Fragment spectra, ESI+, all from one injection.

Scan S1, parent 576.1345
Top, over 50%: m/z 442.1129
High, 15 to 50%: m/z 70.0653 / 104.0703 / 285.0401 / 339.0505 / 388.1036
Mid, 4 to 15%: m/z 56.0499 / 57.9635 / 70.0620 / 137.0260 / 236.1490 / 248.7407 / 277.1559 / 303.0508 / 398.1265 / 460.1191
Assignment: Fragments with one fitting formula: 104.0703 C4H10NO2+, 70.0653 C4H8N+, 56.0499 C3H6N+. Possible markers: 70.0653 (proline immonium). It comes off at 215 s.

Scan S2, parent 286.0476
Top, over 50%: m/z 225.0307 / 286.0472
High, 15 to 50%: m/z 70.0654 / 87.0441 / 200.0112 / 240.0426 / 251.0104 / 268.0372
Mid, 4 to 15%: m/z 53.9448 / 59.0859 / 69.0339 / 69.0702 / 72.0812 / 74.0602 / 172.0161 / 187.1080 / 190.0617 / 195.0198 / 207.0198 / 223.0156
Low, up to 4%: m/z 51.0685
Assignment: Likely formula C12H12ClNO5 ([M+H]+, ion C12H13ClNO5+). (p = 0.81). It comes off at 190 s.
Fragment ions: 69.0339 = C4H5O+ | 69.0702 = C5H9+ | 70.0654 = C4H8N+ | 72.0812 = C4H10N+ | 74.0602 = C3H8NO+ | 87.0441 = C4H7O2+ | 172.0161 = C7H7ClNO2+ | 190.0617 = C11H10O3+• | 195.0198 = C10H8ClO2+ | 200.0112 = C8H7ClNO3+ | 207.0198 = C11H8ClO2+ | 223.0156 = C11H8ClO3+ | 225.0307 = C11H10ClO3+ | 240.0426 = C11H11ClNO3+ | 251.0104 = C12H8ClO4+ | 268.0372 = C12H11ClNO4+ | 286.0472 = C12H13ClNO5+ precursor
Ranked candidates for C12H12ClNO5 [M+H]+: COc1cc(OC)c(C2=NOC(C(=O)O)C2)cc1Cl 13% | something else 87%

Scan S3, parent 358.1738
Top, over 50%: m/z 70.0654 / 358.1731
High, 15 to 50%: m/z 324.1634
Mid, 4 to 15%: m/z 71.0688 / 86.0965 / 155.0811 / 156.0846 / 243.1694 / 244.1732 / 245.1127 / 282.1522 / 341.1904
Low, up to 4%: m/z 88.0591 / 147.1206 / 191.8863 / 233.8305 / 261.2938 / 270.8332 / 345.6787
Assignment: Ion formula C17H25N3NaO4+; adduct and structure open. This ion alone may not settle the call. It comes off at 148 s.

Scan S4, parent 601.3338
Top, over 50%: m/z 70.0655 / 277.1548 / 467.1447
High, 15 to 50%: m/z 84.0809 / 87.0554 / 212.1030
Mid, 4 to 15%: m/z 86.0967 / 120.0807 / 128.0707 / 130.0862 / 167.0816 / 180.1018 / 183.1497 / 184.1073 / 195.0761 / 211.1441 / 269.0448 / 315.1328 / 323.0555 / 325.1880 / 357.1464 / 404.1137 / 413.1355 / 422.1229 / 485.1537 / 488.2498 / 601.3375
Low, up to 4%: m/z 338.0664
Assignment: Fragments with one fitting formula: 167.0816 C8H11N2O2+, 128.0707 C6H10NO2+, 120.0807 C8H10N+, 87.0554 C3H7N2O+, 86.0967 C5H12N+, 84.0809 C5H10N+, 70.0655 C4H8N+. Possible markers: 84.0809 (lysine or pipecolate immonium), 70.0655 (proline immonium). It comes off at 208 s.

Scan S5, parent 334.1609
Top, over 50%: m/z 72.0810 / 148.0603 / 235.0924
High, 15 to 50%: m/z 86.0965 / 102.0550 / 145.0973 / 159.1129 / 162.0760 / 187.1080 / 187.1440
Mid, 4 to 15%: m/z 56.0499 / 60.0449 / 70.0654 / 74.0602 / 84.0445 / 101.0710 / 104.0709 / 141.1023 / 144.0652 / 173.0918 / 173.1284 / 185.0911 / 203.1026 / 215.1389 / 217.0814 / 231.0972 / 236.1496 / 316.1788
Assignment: Tentatively Val-Ser-Glu, CC(C)C(N)C(=O)NC(CO)C(=O)NC(CCC(=O)O)C(=O)O or a related isomer (C13H23N3O7, [M+H]+). (p = 0.51). It comes off at 28 s.
Fragment ions: 56.0499 = C3H6N+ | 60.0449 = C2H6NO+ | 70.0654 = C4H8N+ | 72.0810 = C4H10N+ | 74.0602 = C3H8NO+ | 84.0445 = C4H6NO+ | 86.0965 = C5H12N+ | 101.0710 = C4H9N2O+ | 102.0550 = C4H8NO2+ | 104.0709 = C4H10NO2+ | 141.1023 = C7H13N2O+ | 144.0652 = C6H10NO3+ | 145.0973 = C6H13N2O2+ | 148.0603 = C5H10NO4+ | 159.1129 = C7H15N2O2+ | 162.0760 = C6H12NO4+ | 173.0918 = C7H13N2O3+ | 173.1284 = C8H17N2O2+ | 185.0911 = C8H13N2O3+ | 187.1080 = C8H15N2O3+ | 187.1440 = C9H19N2O2+ | 203.1026 = C8H15N2O4+ | 215.1389 = C10H19N2O3+ | 217.0814 = C8H13N2O5+ | 231.0972 = C9H15N2O5+ | 235.0924 = C8H15N2O6+ | 236.1496 = C10H22NO5+
Ranked candidates for C13H23N3O7 [M+H]+: Val-Ser-Glu, CC(C)C(N)C(=O)NC(CO)C(=O)NC(CCC(=O)O)C(=O)O 44% | something else 56%

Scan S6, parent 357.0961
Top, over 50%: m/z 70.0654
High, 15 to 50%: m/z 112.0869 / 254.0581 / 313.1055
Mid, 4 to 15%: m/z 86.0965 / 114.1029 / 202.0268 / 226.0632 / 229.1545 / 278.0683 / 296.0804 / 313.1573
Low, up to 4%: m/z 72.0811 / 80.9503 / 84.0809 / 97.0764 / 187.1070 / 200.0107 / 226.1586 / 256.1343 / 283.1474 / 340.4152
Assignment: Losses from the precursor: CO2 to 313.1055. Fragments with one fitting formula: 112.0869 C5H10N3+, 70.0654 C4H8N+. Possible markers: 70.0654 (proline immonium). It comes off at 143 s.

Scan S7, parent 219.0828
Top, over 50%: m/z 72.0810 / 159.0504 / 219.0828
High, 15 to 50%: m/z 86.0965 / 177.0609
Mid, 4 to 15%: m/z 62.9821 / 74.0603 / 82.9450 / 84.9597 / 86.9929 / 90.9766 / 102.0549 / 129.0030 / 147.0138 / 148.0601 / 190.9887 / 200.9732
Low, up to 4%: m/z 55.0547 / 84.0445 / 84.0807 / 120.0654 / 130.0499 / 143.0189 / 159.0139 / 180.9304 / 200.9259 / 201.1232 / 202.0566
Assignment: Fragments with one fitting formula: 148.0601 C5H10NO4+. It comes off at 18 s.

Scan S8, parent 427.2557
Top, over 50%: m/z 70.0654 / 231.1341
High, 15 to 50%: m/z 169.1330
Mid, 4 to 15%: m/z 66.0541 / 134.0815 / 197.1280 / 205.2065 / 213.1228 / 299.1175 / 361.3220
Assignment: Fragments with one fitting formula: 134.0815 C5H12NO3+, 70.0654 C4H8N+. Possible markers: 70.0654 (proline immonium). It comes off at 128 s.

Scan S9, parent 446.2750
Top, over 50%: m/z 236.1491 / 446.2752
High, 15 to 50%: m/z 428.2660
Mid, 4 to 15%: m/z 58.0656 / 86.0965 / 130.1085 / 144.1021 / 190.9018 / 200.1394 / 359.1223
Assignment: Fragments with one fitting formula: 144.1021 C7H14NO2+, 86.0965 C5H12N+. It comes off at 187 s.

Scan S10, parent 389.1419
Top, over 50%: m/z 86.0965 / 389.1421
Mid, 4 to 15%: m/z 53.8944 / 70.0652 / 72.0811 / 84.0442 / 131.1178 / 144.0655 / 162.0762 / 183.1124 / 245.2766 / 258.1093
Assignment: Fragments with one fitting formula: 162.0762 C6H12NO4+, 144.0655 C6H10NO3+, 131.1178 C6H15N2O+, 86.0965 C5H12N+, 84.0442 C4H6NO+, 72.0811 C4H10N+, 70.0652 C4H8N+. Possible markers: 86.0965 (leucine or isoleucine immonium). It comes off at 43 s.

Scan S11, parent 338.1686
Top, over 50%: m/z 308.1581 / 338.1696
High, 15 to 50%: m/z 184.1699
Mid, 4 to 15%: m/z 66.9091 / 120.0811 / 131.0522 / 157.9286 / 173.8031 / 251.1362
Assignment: Tentatively Ser-Leu-Pro, CC(C)CC(NC(=O)C(N)CO)C(=O)N1CCCC1C(=O)O or a related isomer (C14H25N3O5, [M+Na]+). This ion alone may not settle the call. (p = 0.51). It comes off at 84 s.
Fragment ions: 120.0811 = C8H10N+ | 184.1699 = C11H22NO+ | 251.1362 = C11H20N2NaO3+ | 308.1581 = C13H23N3NaO4+ | 338.1696 = C14H25N3NaO5+ precursor

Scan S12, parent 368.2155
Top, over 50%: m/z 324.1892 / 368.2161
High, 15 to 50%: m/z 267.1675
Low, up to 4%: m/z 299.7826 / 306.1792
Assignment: Likely formula C16H31N3O5 ([M+Na]+, ion C16H31N3NaO5+). (p = 0.71). It comes off at 178 s.
Fragment ions: 267.1675 = C12H24N2NaO3+ | 324.1892 = C14H27N3NaO4+ | 368.2161 = C16H31N3NaO5+ precursor
Ranked candidates for C16H31N3O5 [M+Na]+: Thr-Leu-Leu, CC(C)CC(NC(=O)C(CC(C)C)NC(=O)C(N)C(C)O)C(=O)O 24% | something else 76%

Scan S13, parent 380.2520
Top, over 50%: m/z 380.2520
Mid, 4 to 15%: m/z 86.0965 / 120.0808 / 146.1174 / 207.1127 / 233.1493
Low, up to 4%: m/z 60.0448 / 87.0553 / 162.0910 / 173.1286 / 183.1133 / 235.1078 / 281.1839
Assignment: Likely formula C18H35N3O4 ([M+Na]+, ion C18H35N3NaO4+). This ion alone may not settle the call. (p = 0.72). It comes off at 210 s.
Fragment ions: 60.0448 = C2H6NO+ | 86.0965 = C5H12N+ | 87.0553 = C3H7N2O+ | 120.0808 = C8H10N+ | 146.1174 = C7H16NO2+ | 162.0910 = C10H12NO+ | 173.1286 = C8H17N2O2+ | 183.1133 = C9H15N2O2+ | 207.1127 = C11H15N2O2+ | 233.1493 = C10H21N2O4+ | 380.2520 = C18H35N3NaO4+ precursor

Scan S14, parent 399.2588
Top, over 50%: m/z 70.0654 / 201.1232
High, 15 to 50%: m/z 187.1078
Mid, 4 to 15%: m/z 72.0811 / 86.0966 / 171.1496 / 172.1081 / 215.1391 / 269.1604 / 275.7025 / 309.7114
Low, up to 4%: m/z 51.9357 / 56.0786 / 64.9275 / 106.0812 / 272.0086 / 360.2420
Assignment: Fragments with one fitting formula: 172.1081 C7H14N3O2+, 171.1496 C9H19N2O+, 86.0966 C5H12N+, 72.0811 C4H10N+, 70.0654 C4H8N+. Possible markers: 70.0654 (proline immonium). It comes off at 128 s.

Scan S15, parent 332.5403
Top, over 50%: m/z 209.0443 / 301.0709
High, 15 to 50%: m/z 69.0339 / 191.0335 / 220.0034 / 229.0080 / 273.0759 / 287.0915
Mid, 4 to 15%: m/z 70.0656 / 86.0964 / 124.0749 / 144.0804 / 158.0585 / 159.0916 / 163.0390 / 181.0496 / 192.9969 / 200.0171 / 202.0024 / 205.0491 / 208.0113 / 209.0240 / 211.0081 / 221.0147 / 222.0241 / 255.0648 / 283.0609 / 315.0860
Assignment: Fragments with one fitting formula: 86.0964 C5H12N+, 70.0656 C4H8N+, 69.0339 C4H5O+. It comes off at 217 s.

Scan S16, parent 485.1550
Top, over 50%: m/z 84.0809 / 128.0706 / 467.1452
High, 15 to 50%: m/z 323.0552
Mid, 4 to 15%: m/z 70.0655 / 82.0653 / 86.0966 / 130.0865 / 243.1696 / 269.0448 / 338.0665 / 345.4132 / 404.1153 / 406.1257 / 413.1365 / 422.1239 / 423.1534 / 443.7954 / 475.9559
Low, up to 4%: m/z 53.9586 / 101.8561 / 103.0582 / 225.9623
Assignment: Losses from the precursor: H2O to 467.1452. Candidate ion formulas, none certain: C24H25N2O9+ (82% of fragment height). Under C24H25N2O9+: peaks explained: 467.1452 C24H23N2O8+, 422.1239 C23H20NO7+, 338.0665 C18H12NO6+, 323.0552 C18H11O6+, 269.0448 C15H9O5+, 130.0865 C6H12NO2+, 128.0706 C6H10NO2+, 86.0966 C5H12N+, 84.0809 C5H10N+, 82.0653 C5H8N+, 70.0655 C4H8N+. It comes off at 208 s.

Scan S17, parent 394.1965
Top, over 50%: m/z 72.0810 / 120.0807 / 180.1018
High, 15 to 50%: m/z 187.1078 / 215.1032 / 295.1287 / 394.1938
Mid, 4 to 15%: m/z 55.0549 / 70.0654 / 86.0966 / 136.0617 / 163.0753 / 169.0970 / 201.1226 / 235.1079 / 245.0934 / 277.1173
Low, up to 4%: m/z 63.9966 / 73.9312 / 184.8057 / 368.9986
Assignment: Likely formula C19H27N3O6 ([M+H]+, ion C19H28N3O6+). A better scan would help confirm this. (p = 0.71). It comes off at 186 s.
Fragment ions: 55.0549 = C4H7+ | 70.0654 = C4H8N+ | 72.0810 = C4H10N+ | 86.0966 = C5H12N+ | 120.0807 = C8H10N+ | 163.0753 = C10H11O2+ | 169.0970 = C8H13N2O2+ | 180.1018 = C10H14NO2+ | 187.1078 = C8H15N2O3+ | 201.1226 = C9H17N2O3+ | 215.1032 = C9H15N2O4+ | 235.1079 = C12H15N2O3+ | 277.1173 = C14H17N2O4+ | 295.1287 = C14H19N2O5+ | 394.1938 = C19H28N3O6+ precursor
Ranked candidates for C19H27N3O6 [M+H]+: Asp-Phe-Ile, CCC(C)C(NC(=O)C(Cc1ccccc1)NC(=O)C(N)CC(=O)O)C(=O)O 11% | Asp-Ile-Phe, CCC(C)C(NC(=O)C(N)CC(=O)O)C(=O)NC(Cc1ccccc1)C(=O)O 3% | something else 86%

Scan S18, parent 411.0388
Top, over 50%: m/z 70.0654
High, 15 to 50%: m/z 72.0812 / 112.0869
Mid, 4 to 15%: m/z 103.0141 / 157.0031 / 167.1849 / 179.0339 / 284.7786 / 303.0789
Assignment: Fragments with one fitting formula: 112.0869 C5H10N3+, 72.0812 C4H10N+, 70.0654 C4H8N+. Possible markers: 70.0654 (proline immonium). It comes off at 217 s.

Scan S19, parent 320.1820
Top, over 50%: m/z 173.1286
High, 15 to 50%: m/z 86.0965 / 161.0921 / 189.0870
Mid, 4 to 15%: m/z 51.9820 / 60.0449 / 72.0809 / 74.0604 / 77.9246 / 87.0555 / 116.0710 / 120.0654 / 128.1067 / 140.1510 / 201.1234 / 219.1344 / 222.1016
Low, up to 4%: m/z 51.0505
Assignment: Likely formula C13H25N3O6 ([M+H]+, ion C13H26N3O6+). Likely class: Polypeptides. (p = 0.95). It comes off at 53 s.
Fragment ions: 60.0449 = C2H6NO+ | 72.0809 = C4H10N+ | 74.0604 = C3H8NO+ | 86.0965 = C5H12N+ | 87.0555 = C3H7N2O+ | 116.0710 = C5H10NO2+ | 120.0654 = C4H10NO3+ | 128.1067 = C7H14NO+ | 161.0921 = C6H13N2O3+ | 173.1286 = C8H17N2O2+ | 189.0870 = C7H13N2O4+ | 201.1234 = C9H17N2O3+ | 219.1344 = C9H19N2O4+
Ranked candidates for C13H25N3O6 [M+H]+: Ser-Ile-Thr, CCC(C)C(NC(=O)C(N)CO)C(=O)NC(C(=O)O)C(C)O 30% | Ser-Leu-Thr, CC(C)CC(NC(=O)C(N)CO)C(=O)NC(C(=O)O)C(C)O 7% | something else 63%

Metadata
Source given for the study: environmental samples
Acquired on: Q Exactive
This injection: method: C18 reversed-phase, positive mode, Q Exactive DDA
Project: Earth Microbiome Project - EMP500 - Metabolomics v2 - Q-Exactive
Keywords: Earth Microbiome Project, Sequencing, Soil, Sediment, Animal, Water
